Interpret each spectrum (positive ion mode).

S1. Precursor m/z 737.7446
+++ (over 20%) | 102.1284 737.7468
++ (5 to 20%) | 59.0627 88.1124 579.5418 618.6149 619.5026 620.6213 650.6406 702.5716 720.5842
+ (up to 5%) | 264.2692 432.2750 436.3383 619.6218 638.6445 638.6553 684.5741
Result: Small ions: 102.1284 C6H16N+, 88.1124 C5H14N+. Formula: undetermined. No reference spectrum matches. Retention 526 s.

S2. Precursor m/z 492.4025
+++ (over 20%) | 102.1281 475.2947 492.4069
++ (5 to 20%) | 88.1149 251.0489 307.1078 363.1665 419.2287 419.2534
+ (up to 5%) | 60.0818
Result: Small ions: 102.1281 C6H16N+. Ranked ion formulas (unconfirmed): C30H54NO4+, score 0.33. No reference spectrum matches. Retention 517 s.

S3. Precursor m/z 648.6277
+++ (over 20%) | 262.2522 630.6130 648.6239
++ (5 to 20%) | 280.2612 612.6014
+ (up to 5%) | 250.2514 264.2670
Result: Best ion formula, uncertain: C42H82NO3+. This ion alone may not settle the call. Retention 518 s.

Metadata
Source: Homo sapiens
Sample metadata: clinical group: metabolic syndrome; time: visit 4; material: plasma
Dataset: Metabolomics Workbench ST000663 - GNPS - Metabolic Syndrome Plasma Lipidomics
